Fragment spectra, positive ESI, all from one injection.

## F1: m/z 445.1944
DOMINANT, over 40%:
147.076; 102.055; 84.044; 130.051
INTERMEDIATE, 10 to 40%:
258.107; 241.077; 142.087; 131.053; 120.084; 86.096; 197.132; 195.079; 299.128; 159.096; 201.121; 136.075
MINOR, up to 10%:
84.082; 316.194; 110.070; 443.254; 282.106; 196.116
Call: Likely magnesium adduct ion: MgC16H36NO9Cl+. Estimated probability 0.55. Observed at 120 s.

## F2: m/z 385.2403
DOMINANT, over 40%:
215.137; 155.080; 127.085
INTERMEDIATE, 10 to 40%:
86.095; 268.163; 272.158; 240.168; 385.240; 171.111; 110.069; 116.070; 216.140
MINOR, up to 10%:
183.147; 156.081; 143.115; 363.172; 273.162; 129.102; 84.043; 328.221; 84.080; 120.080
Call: Likely formula C18H32N4O5 ([M+H]+, ion C18H33N4O5+). Likely class: Polypeptides. Estimated probability 0.99. Observed at 138 s.
Peak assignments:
  385.240 precursor
  328.221 C16H30N3O4+ loss of C2H3NO
  272.158 C12H22N3O4+
  268.163 C13H22N3O3+
  240.168 C12H22N3O2+
  183.147 C10H19N2O+
  155.080 C7H11N2O2+
  129.102 C6H13N2O+
  127.085 C6H11N2O+
  120.080 C8H10N+
  116.070 C5H10NO2+
  86.095 C5H12N+
  84.080 C5H10N+

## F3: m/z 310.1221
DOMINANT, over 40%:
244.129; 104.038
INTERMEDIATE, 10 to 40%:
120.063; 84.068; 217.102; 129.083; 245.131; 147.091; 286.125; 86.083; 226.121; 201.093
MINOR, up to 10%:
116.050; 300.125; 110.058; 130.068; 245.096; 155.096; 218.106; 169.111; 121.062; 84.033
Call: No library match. No formula scored well. Small ions: 147.091 C9H11N2+, 116.050 C8H6N+. Observed at 143 s.

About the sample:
Study organism: Homo sapiens
Acquired on: maXis
This injection: setting: anaerobic; medium: tryptic soy broth; strain: Bifidobacterium breve EX336960VC19; method: C18 reverse phase, positive ESI, maXis Impact HD; extract: SPE, 100% methanol elution; material: culture supernatant
Study: HMP cultures full set
